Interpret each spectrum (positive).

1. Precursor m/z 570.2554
m/z: 189.0912; h: 11; ion: C12H13O2+
m/z: 219.1019; h: 100; ion: C13H15O3+
m/z: 220.1053; h: 13
Annotation?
[M+NH4]+ of C27H36O12; a weak lead is 5'-Methoxyisolariciresinol 3alpha-O-beta-glucopyranoside, COc1cc2c(cc1O)C(c1cc(OC)c(O)c(OC)c1)C(COC1OC(CO)C(O)C(O)C1O)C(CO)C2 or something close to it. Class: Lignan glycosides. Confidence 0.53. Retention time: 118 s.
Candidates for C27H36O12 [M+NH4]+, with the chance of each: 5'-Methoxyisolariciresinol 3alpha-O-beta-glucopyranoside, COc1cc2c(cc1O)C(c1cc(OC)c(O)c(OC)c1)C(COC1OC(CO)C(O)C(O)C1O)C(CO)C2: 18% | Lyoniside, COc1cc(C2c3c(cc(OC)c(O)c3OC)CC(CO)C2COC2OCC(O)C(O)C2O)cc(OC)c1O: 13% | something else: 69%

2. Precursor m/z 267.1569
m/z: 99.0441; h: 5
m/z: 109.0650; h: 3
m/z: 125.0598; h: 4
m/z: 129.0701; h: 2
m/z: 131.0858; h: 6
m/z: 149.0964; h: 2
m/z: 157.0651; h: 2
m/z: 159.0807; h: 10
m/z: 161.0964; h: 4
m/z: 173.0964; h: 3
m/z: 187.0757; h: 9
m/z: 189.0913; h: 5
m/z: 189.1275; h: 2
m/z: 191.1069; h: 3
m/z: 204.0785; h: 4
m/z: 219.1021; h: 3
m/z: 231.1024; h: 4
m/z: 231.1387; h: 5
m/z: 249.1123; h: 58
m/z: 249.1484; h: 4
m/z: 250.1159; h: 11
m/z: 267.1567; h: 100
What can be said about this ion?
Ion formula probably C13H24NaO4+. A better scan would help confirm this. Retention time: 118 s.

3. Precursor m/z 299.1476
m/z: 71.0495; h: 19; ion: C4H7O+
m/z: 95.0493; h: 30; ion: C6H7O+
m/z: 95.0856; h: 18; ion: C7H11+
m/z: 97.0650; h: 20; ion: C6H9O+
m/z: 99.0442; h: 71; ion: C5H7O2+
m/z: 101.0598; h: 21; ion: C5H9O2+
m/z: 107.0856; h: 21; ion: C8H11+
m/z: 109.0650; h: 24; ion: C7H9O+
m/z: 111.0806; h: 17; ion: C7H11O+
m/z: 123.0806; h: 21
m/z: 125.0600; h: 32; ion: C7H9O2+
m/z: 135.0807; h: 21; ion: C9H11O+
m/z: 139.0755; h: 21; ion: C8H11O2+
m/z: 141.0910; h: 23; ion: C8H13O2+
m/z: 149.0965; h: 18; ion: C10H13O+
m/z: 153.0911; h: 18; ion: C9H13O2+
m/z: 163.1117; h: 17; ion: C11H15O+
m/z: 165.0912; h: 16; ion: C10H13O2+
m/z: 179.1071; h: 18; ion: C11H15O2+
m/z: 183.1018; h: 26; ion: C10H15O3+
m/z: 207.1019; h: 23; ion: C12H15O3+ loss of C3H8O3
m/z: 221.1177; h: 26; ion: C13H17O3+ loss of C2H6O3
m/z: 225.1123; h: 16; ion: C12H17O4+ loss of C3H6O2
m/z: 231.1024; h: 16; ion: C14H15O3+ loss of CH8O3
m/z: 249.1124; h: 43; ion: C14H17O4+ loss of CH6O2
m/z: 249.1485; h: 27
m/z: 267.1229; h: 100; ion: C14H19O5+ loss of CH4O
m/z: 285.1331; h: 40; ion: C14H21O6+ loss of CH2
Identity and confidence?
Composition C15H23O6+; not identified further. A better scan would help confirm this. Confidence 0.94. Retention time: 119 s.

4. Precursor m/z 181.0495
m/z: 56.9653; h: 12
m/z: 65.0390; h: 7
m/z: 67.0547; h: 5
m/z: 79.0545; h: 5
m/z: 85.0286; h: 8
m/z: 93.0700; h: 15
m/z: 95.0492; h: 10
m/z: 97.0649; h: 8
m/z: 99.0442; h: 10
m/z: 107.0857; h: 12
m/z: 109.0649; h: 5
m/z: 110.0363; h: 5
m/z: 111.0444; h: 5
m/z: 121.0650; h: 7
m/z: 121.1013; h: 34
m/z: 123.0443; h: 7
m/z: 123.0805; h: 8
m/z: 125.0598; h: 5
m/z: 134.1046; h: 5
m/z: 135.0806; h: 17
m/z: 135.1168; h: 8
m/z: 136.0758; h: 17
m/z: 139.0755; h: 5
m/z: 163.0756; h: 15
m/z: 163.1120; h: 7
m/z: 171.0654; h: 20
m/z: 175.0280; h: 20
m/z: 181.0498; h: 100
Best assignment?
Composition C9H9O4+; not identified further. May be an in-source fragment. Retention time: 119 s.

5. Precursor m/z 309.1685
m/z: 67.0546; h: 12; ion: C5H7+
m/z: 71.0495; h: 9; ion: C4H7O+
m/z: 81.0701; h: 8; ion: C6H9+
m/z: 93.0698; h: 9; ion: C7H9+
m/z: 95.0493; h: 9; ion: C6H7O+
m/z: 95.0857; h: 10; ion: C7H11+
m/z: 99.0442; h: 13; ion: C5H7O2+
m/z: 107.0854; h: 8; ion: C8H11+
m/z: 109.0649; h: 10; ion: C7H9O+
m/z: 109.1013; h: 45; ion: C8H13+
m/z: 111.0805; h: 8; ion: C7H11O+
m/z: 119.0856; h: 9; ion: C9H11+
m/z: 123.0806; h: 14
m/z: 125.0599; h: 13; ion: C7H9O2+
m/z: 125.0962; h: 9
m/z: 135.0805; h: 8; ion: C9H11O+
m/z: 137.0966; h: 10; ion: C9H13O+
m/z: 149.0961; h: 8; ion: C10H13O+
m/z: 151.0759; h: 8; ion: C9H11O2+
m/z: 155.1069; h: 46; ion: C9H15O2+
m/z: 163.1120; h: 8; ion: C11H15O+
m/z: 167.0706; h: 18; ion: C9H11O3+
m/z: 173.1176; h: 100; ion: C9H17O3+
m/z: 229.1434; h: 13; ion: C12H21O4+ loss of C3H5NaO
m/z: 275.1490; h: 59
m/z: 277.0680; h: 8
m/z: 291.1579; h: 11; ion: C15H24NaO4+ loss of H2O
m/z: 309.1671; h: 75; ion: precursor
Which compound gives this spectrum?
Ion formula probably C15H26NaO5+. Confidence 0.63. Retention time: 120 s.

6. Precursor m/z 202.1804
m/z: 107.0856; h: 23; ion: C8H11+ loss of C3H13NO2
m/z: 109.0649; h: 12; ion: C7H9O+ loss of C4H15NO
m/z: 121.1013; h: 10; ion: C9H13+ loss of C2H11NO2
m/z: 137.0599; h: 11
m/z: 143.1068; h: 100; ion: C8H15O2+ (*CCOC(=O)CCCCC)
m/z: 144.1102; h: 9
m/z: 149.0963; h: 27
m/z: 167.1069; h: 80
m/z: 168.1102; h: 10
m/z: 185.1174; h: 10
m/z: 202.1803; h: 15; ion: precursor
Identity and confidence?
[M]+ of C11H24NO2, probably Hexanoylcholine, CCCCCC(=O)OCC[N+](C)(C)C. Class: Organonitrogen compounds. Confidence 0.70. Retention time: 120 s.
Candidates for C11H24NO2 [M]+, with the chance of each: Hexanoylcholine, CCCCCC(=O)OCC[N+](C)(C)C: 70% | something else: 30%

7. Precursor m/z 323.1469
m/z: 59.0497; h: 3; ion: C3H7O+
m/z: 81.0701; h: 2; ion: C6H9+
m/z: 83.0493; h: 2; ion: C5H7O+
m/z: 85.0650; h: 2; ion: C5H9O+
m/z: 89.0599; h: 2; ion: C4H9O2+
m/z: 93.0698; h: 2; ion: C7H9+
m/z: 95.0492; h: 4; ion: C6H7O+
m/z: 97.0650; h: 3; ion: C6H9O+
m/z: 99.0441; h: 5; ion: C5H7O2+
m/z: 107.0855; h: 2; ion: C8H11+
m/z: 109.0649; h: 3; ion: C7H9O+
m/z: 111.0806; h: 2; ion: C7H11O+
m/z: 121.1014; h: 2; ion: C9H13+
m/z: 123.0808; h: 3
m/z: 125.0600; h: 2; ion: C7H9O2+
m/z: 125.0963; h: 2
m/z: 127.0757; h: 2; ion: C7H11O2+
m/z: 135.0807; h: 3; ion: C9H11O+
m/z: 149.0965; h: 2; ion: C10H13O+
m/z: 151.0761; h: 2; ion: C9H11O2+
m/z: 153.0915; h: 2; ion: C9H13O2+
m/z: 161.0962; h: 2; ion: C11H13O+
m/z: 165.0913; h: 3; ion: C10H13O2+
m/z: 181.1229; h: 2; ion: C11H17O2+
m/z: 305.1364; h: 10; ion: C15H22NaO5+ loss of H2O
m/z: 305.1736; h: 2
m/z: 306.1385; h: 2
m/z: 323.1471; h: 100; ion: precursor
What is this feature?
Likely formula C15H24O6 ([M+Na]+, ion C15H24NaO6+). Confidence 0.83. Retention time: 121 s.

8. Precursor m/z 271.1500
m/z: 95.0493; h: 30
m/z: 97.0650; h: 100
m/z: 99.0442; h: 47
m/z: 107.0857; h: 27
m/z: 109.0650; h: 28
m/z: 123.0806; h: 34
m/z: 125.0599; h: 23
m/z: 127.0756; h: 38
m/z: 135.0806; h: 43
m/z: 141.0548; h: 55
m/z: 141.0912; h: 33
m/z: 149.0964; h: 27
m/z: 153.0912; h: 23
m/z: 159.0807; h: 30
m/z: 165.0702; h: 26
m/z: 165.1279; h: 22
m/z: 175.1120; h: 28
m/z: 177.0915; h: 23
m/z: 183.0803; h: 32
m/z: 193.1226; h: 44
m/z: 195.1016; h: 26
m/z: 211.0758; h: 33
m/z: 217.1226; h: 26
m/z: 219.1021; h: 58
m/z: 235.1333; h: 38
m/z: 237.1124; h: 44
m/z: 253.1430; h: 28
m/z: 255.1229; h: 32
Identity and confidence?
By mass alone: 107.0857 C8H11+. Retention time: 121 s.

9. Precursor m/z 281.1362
m/z: 71.0495; h: 3; ion: C4H7O+
m/z: 81.0702; h: 2; ion: C6H9+
m/z: 95.0493; h: 2; ion: C6H7O+
m/z: 99.0442; h: 16; ion: C5H7O2+
m/z: 107.0857; h: 1; ion: C8H11+
m/z: 109.0650; h: 2; ion: C7H9O+
m/z: 111.0807; h: 1; ion: C7H11O+
m/z: 123.0807; h: 1
m/z: 125.0600; h: 1; ion: C7H9O2+
m/z: 125.0960; h: 1
m/z: 127.1118; h: 2; ion: C8H15O+
m/z: 133.1015; h: 1; ion: C10H13+
m/z: 135.0805; h: 2; ion: C9H11O+
m/z: 137.0961; h: 2; ion: C9H13O+
m/z: 139.0367; h: 17; ion: C5H8NaO3+
m/z: 161.0964; h: 1; ion: C11H13O+
m/z: 163.0755; h: 2; ion: C10H11O2+
m/z: 165.0890; h: 18; ion: C8H14NaO2+
m/z: 166.0930; h: 2
m/z: 175.1117; h: 1; ion: C12H15O+
m/z: 177.0912; h: 2; ion: C11H13O2+
m/z: 195.1018; h: 1; ion: C11H15O3+ loss of C2H7NaO2
m/z: 203.1064; h: 2; ion: C13H15O2+ loss of H7NaO3
m/z: 221.1170; h: 2; ion: C13H17O3+ loss of H5NaO2
m/z: 245.1168; h: 2
m/z: 263.1275; h: 4
m/z: 263.1636; h: 1
m/z: 281.1358; h: 100; ion: precursor
Identity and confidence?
Likely formula C13H22O5 ([M+Na]+, ion C13H22NaO5+). Confidence 0.81. Retention time: 121 s.

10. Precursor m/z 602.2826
m/z: 131.0490; h: 4; ion: C9H7O+
m/z: 151.0391; h: 7; ion: C8H7O3+
m/z: 151.0757; h: 5; ion: C9H11O2+
m/z: 161.0600; h: 7; ion: C10H9O2+
m/z: 163.0756; h: 20; ion: C10H11O2+
m/z: 167.0706; h: 100; ion: C9H11O3+
m/z: 168.0741; h: 10
m/z: 179.0707; h: 6; ion: C10H11O3+
m/z: 181.0499; h: 7; ion: C9H9O4+
m/z: 181.0861; h: 7; ion: C10H13O3+
m/z: 193.0863; h: 28; ion: C11H13O3+
m/z: 233.1171; h: 5; ion: C14H17O3+
m/z: 237.1116; h: 4; ion: C13H17O4+
m/z: 249.1125; h: 5; ion: C14H17O4+
m/z: 355.1554; h: 11
m/z: 387.1812; h: 7
m/z: 405.1914; h: 15; ion: C22H29O7+
m/z: 406.1942; h: 5
Annotation?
Likely formula C28H40O13 ([M+NH4]+, ion C28H44NO13+). A better scan would help confirm this. Confidence 0.80. Retention time: 122 s.
Candidates for C28H40O13 [M+NH4]+, with the chance of each: COc1cc(CC(CO)C(COC2OC(CO)C(O)C(O)C2O)Cc2cc(OC)c(O)c(OC)c2)cc(OC)c1O: 17% | COCC(Cc1cc(OC)c(O)c(OC)c1)C(COC1OC(CO)C(O)C(O)C1O)Cc1cc(O)c(O)c(OC)c1: 3% | something else: 80%

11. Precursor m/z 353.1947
m/z: 69.0338; h: 1; ion: C4H5O+
m/z: 71.0494; h: 1; ion: C4H7O+
m/z: 81.0699; h: 1; ion: C6H9+
m/z: 83.0493; h: 1; ion: C5H7O+
m/z: 93.0700; h: 1; ion: C7H9+
m/z: 95.0495; h: 1; ion: C6H7O+
m/z: 95.0856; h: 1; ion: C7H11+
m/z: 97.0650; h: 1; ion: C6H9O+
m/z: 99.0443; h: 2; ion: C5H7O2+
m/z: 107.0856; h: 1; ion: C8H11+
m/z: 109.0285; h: 1; ion: C6H5O2+
m/z: 109.0650; h: 2; ion: C7H9O+
m/z: 123.0804; h: 1
m/z: 125.0599; h: 1; ion: C7H9O2+
m/z: 125.0961; h: 1
m/z: 127.0753; h: 1; ion: C7H11O2+
m/z: 135.0806; h: 1; ion: C9H11O+
m/z: 139.1118; h: 2; ion: C9H15O+
m/z: 149.0962; h: 1; ion: C10H13O+
m/z: 153.0914; h: 1; ion: C9H13O2+
m/z: 165.0913; h: 1; ion: C10H13O2+
m/z: 177.0911; h: 1; ion: C11H13O2+
m/z: 181.0495; h: 1; ion: C9H9O4+
m/z: 230.1406; h: 2
m/z: 335.1466; h: 2
m/z: 335.1841; h: 2; ion: C17H28NaO5+ loss of H2O
m/z: 336.1471; h: 1
m/z: 353.1943; h: 100; ion: precursor
What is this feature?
Ion formula probably C17H30NaO6+. A better scan would help confirm this. Confidence 0.76. Retention time: 122 s.

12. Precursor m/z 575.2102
m/z: 89.0600; h: 1; ion: C4H9O2+
m/z: 95.0490; h: 1; ion: C6H7O+
m/z: 131.0493; h: 2; ion: C9H7O+
m/z: 133.0860; h: 1; ion: C6H13O3+
m/z: 137.0600; h: 1; ion: C8H9O2+
m/z: 149.0593; h: 1; ion: C9H9O2+
m/z: 151.0390; h: 3; ion: C8H7O3+
m/z: 156.0117; h: 1
m/z: 161.0601; h: 1; ion: C10H9O2+
m/z: 163.0755; h: 2; ion: C10H11O2+
m/z: 167.0705; h: 6; ion: C9H11O3+
m/z: 177.0565; h: 1
m/z: 181.0499; h: 8; ion: C9H9O4+
m/z: 193.0851; h: 1; ion: C11H13O3+
m/z: 207.0653; h: 2; ion: C11H11O4+
m/z: 249.1123; h: 3; ion: C14H17O4+
m/z: 250.1164; h: 2
m/z: 251.1192; h: 3
m/z: 252.1209; h: 1
m/z: 291.1203; h: 12; ion: C14H20NaO5+
m/z: 292.1228; h: 3
m/z: 307.1159; h: 1; ion: C14H20NaO6+
m/z: 307.1508; h: 15; ion: C15H24NaO5+
m/z: 308.1547; h: 1
m/z: 443.1689; h: 1; ion: C22H28NaO8+
m/z: 560.1975; h: 1
m/z: 575.2109; h: 100; ion: precursor
Which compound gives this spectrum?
[M+Na]+ of C27H36O12; a weak lead is Lyoniside, COc1cc(C2c3c(cc(OC)c(O)c3OC)CC(CO)C2COC2OCC(O)C(O)C2O)cc(OC)c1O or something close to it. Confidence 0.58. Retention time: 122 s.
Candidates for C27H36O12 [M+Na]+, with the chance of each: Lyoniside, COc1cc(C2c3c(cc(OC)c(O)c3OC)CC(CO)C2COC2OCC(O)C(O)C2O)cc(OC)c1O: 19% | COc1cc(C2c3c(cc(OC)c(OC4OCC(O)C(O)C4O)c3OC)CC(CO)C2CO)cc(OC)c1O: 5% | something else: 76%

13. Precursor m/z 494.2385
m/z: 85.0285; h: 5; ion: C4H5O2+
m/z: 133.0652; h: 6; ion: C9H9O+
m/z: 151.0396; h: 4; ion: C8H7O3+
m/z: 181.0499; h: 29; ion: C9H9O4+
m/z: 211.0759; h: 11; ion: C14H11O2+
m/z: 223.0763; h: 12; ion: C15H11O2+
m/z: 223.1118; h: 7; ion: C16H15O+
m/z: 237.0912; h: 37; ion: C16H13O2+
m/z: 238.0951; h: 7
m/z: 251.1051; h: 5
m/z: 251.1456; h: 6
m/z: 261.1276; h: 25; ion: C19H17O+
m/z: 262.1320; h: 4
m/z: 267.1555; h: 6
m/z: 279.1380; h: 100
m/z: 280.1409; h: 21
m/z: 297.1483; h: 59; ion: C19H21O3+
m/z: 298.1516; h: 15
What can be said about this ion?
Likely formula C25H32O9 ([M+NH4]+, ion C25H36NO9+). Confidence 0.96. Retention time: 122 s.

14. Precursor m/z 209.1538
m/z: 69.0339; h: 21; ion: C4H5O+
m/z: 71.0495; h: 44; ion: C4H7O+
m/z: 81.0701; h: 16; ion: C6H9+
m/z: 91.0543; h: 15; ion: C7H7+
m/z: 93.0700; h: 34; ion: C7H9+
m/z: 99.0442; h: 46; ion: C5H7O2+
m/z: 99.0805; h: 48; ion: C6H11O+
m/z: 106.0415; h: 29; ion: C7H6O+•
m/z: 107.0857; h: 21; ion: C8H11+
m/z: 109.0649; h: 16; ion: C7H9O+
m/z: 109.1013; h: 18; ion: C8H13+
m/z: 121.0649; h: 43; ion: C8H9O+ loss of C5H12O
m/z: 121.1013; h: 19; ion: C9H13+ loss of C4H8O2
m/z: 123.0806; h: 100
m/z: 123.1169; h: 17; ion: C9H15+ loss of C4H6O2
m/z: 125.0599; h: 16; ion: C7H9O2+ loss of C6H12
m/z: 125.0962; h: 33
m/z: 127.0755; h: 15; ion: C7H11O2+ loss of C6H10
m/z: 133.1013; h: 43; ion: C10H13+ loss of C3H8O2
m/z: 135.0806; h: 22; ion: C9H11O+ loss of C4H10O
m/z: 149.0600; h: 63
m/z: 149.0963; h: 21; ion: C10H13O+ loss of C3H8O
m/z: 150.1000; h: 31
m/z: 151.1120; h: 74; ion: C10H15O+ loss of C3H6O
m/z: 153.0911; h: 25; ion: C9H13O2+ loss of C4H8
m/z: 173.1328; h: 19; ion: C13H17+ loss of 2 H2O
m/z: 177.0549; h: 41
m/z: 209.1539; h: 23; ion: precursor
Best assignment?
Likely formula C13H20O2 ([M+H]+, ion C13H21O2+). Confidence 0.77. Retention time: 123 s.
Candidates for C13H20O2 [M+H]+, with the chance of each: CC(=O)C=CC12OC1(C)CCCC2(C)C: 12% | 3,5,5-trimethyl-4-(3-oxobutyl)cyclohex-2-en-1-one, CC(=O)CCC1C(C)=CC(=O)CC1(C)C: 9% | something else: 79%

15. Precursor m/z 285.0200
m/z: 70.0655; h: 7; ion: C4H8N+
m/z: 92.0496; h: 15; ion: C6H6N+
m/z: 95.0856; h: 9
m/z: 108.0445; h: 34; ion: C6H6NO+
m/z: 112.0871; h: 4
m/z: 123.0806; h: 15
m/z: 129.0547; h: 7
m/z: 141.0912; h: 38
m/z: 156.0116; h: 100; ion: C6H6NO2S+
m/z: 157.0152; h: 7
m/z: 285.0206; h: 12; ion: precursor
Annotation?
Tentatively Sulfachloropyridazine, Nc1ccc(S(=O)(=O)Nc2ccc(Cl)nn2)cc1 (C10H9ClN4O2S, [M+H]+). Class: Benzene and substituted derivatives. Confidence 0.50. Retention time: 123 s.
Candidates for C10H9ClN4O2S [M+H]+, with the chance of each: Sulfachloropyridazine, Nc1ccc(S(=O)(=O)Nc2ccc(Cl)nn2)cc1: 50% | Sulfaclozine, Nc1ccc(S(=O)(=O)Nc2cncc(Cl)n2)cc1: 13% | something else: 37%

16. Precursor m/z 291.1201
m/z: 71.0495; h: 2; ion: C4H7O+
m/z: 81.0701; h: 2; ion: C6H9+
m/z: 93.0700; h: 2; ion: C7H9+
m/z: 95.0494; h: 2; ion: C6H7O+
m/z: 95.0857; h: 3; ion: C7H11+
m/z: 97.0650; h: 3; ion: C6H9O+
m/z: 99.0443; h: 4; ion: C5H7O2+
m/z: 107.0857; h: 3; ion: C8H11+
m/z: 109.0650; h: 4; ion: C7H9O+
m/z: 109.1013; h: 2; ion: C8H13+
m/z: 111.0808; h: 3; ion: C7H11O+
m/z: 123.0805; h: 3
m/z: 125.0964; h: 3
m/z: 127.0755; h: 2; ion: C7H11O2+
m/z: 133.1014; h: 2; ion: C10H13+
m/z: 137.0963; h: 2; ion: C9H13O+
m/z: 141.0911; h: 2; ion: C8H13O2+
m/z: 149.0210; h: 2; ion: C6H6NaO3+
m/z: 151.1120; h: 2; ion: C10H15O+
m/z: 153.0912; h: 25; ion: C9H13O2+
m/z: 163.1119; h: 2; ion: C11H15O+
m/z: 165.0897; h: 4; ion: C8H14NaO2+
m/z: 181.0499; h: 7; ion: C9H9O4+
m/z: 209.1540; h: 4
m/z: 212.1285; h: 2
m/z: 239.1645; h: 16
m/z: 257.1747; h: 3
m/z: 291.1203; h: 100; ion: precursor
What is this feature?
Likely formula C14H20O5 ([M+Na]+, ion C14H20NaO5+). Confidence 0.82. Retention time: 124 s.

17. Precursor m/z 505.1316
m/z: 89.0601; h: 5; ion: C4H9O2+
m/z: 95.0856; h: 3; ion: C7H11+
m/z: 123.0803; h: 3
m/z: 155.0704; h: 3; ion: C8H11O3+
m/z: 162.0294; h: 7; ion: C7H7NaO3+•
m/z: 181.0498; h: 61; ion: C9H9O4+
m/z: 182.0532; h: 7
m/z: 199.0606; h: 4; ion: C9H11O5+
m/z: 207.1382; h: 3; ion: C13H19O2+
m/z: 220.0345; h: 2
m/z: 279.0871; h: 8; ion: C14H15O6+
m/z: 365.0849; h: 3; ion: C15H18NaO9+
m/z: 505.1324; h: 100; ion: precursor
What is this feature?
[M+Na]+ of C22H26O12; a weak lead is 4-Hydroxy-2-methoxyphenol 1-O-(6-O-syringoyl)glucoside, COc1cc(O)ccc1OC1OC(COC(=O)c2cc(OC)c(O)c(OC)c2)C(O)C(O)C1O or something close to it. Class: Tannins. Confidence 0.51. Retention time: 124 s.
Candidates for C22H26O12 [M+Na]+, with the chance of each: 4-Hydroxy-2-methoxyphenol 1-O-(6-O-syringoyl)glucoside, COc1cc(O)ccc1OC1OC(COC(=O)c2cc(OC)c(O)c(OC)c2)C(O)C(O)C1O: 10% | COc1cc(OC2OC(COC(=O)c3cc(OC)c(O)c(OC)c3)C(O)C(O)C2O)ccc1O: 8% | something else: 82%

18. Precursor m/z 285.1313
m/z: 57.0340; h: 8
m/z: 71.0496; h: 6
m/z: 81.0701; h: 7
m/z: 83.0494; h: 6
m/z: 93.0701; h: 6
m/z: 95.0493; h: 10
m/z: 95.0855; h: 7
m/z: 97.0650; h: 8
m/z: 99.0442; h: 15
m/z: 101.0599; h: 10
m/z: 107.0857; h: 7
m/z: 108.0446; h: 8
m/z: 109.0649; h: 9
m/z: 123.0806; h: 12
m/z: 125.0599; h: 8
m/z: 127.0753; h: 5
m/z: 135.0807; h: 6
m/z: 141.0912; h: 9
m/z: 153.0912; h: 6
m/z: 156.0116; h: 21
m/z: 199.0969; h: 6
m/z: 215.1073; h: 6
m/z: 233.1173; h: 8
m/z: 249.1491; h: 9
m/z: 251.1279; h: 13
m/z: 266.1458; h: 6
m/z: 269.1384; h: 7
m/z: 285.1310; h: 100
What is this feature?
By mass alone: 107.0857 C8H11+, 95.0855 C7H11+, 93.0701 C7H9+, 81.0701 C6H9+, 71.0496 C4H7O+, 57.0340 C3H5O+. Retention time: 126 s.

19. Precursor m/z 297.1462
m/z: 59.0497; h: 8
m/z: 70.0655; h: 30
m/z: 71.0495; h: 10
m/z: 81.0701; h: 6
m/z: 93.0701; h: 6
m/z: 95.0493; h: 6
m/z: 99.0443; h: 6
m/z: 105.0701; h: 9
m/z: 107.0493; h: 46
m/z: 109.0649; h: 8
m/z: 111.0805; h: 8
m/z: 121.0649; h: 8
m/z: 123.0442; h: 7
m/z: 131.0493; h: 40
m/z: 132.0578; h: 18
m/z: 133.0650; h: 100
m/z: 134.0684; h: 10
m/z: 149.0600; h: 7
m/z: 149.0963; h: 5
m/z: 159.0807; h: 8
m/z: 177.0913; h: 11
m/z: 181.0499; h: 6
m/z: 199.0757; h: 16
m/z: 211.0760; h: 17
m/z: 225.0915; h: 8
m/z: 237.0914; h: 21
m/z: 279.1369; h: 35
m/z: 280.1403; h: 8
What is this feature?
Losses from the precursor: H2O to 279.1369. By mass alone: 105.0701 C8H9+, 93.0701 C7H9+, 81.0701 C6H9+, 71.0495 C4H7O+, 70.0655 C4H8N+, 59.0497 C3H7O+. Candidate ion formulas, none certain: C11H25N2O5S+ (score 0.39, explains 93%). Retention time: 126 s.

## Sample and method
Species: Homo sapiens
Instrument: Q Exactive
Study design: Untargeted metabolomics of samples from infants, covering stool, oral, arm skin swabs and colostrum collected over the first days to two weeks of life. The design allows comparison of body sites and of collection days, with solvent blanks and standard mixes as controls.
Extract: ethanol-water (9:1)
Time: day 5
Material: arm skin swab
Method: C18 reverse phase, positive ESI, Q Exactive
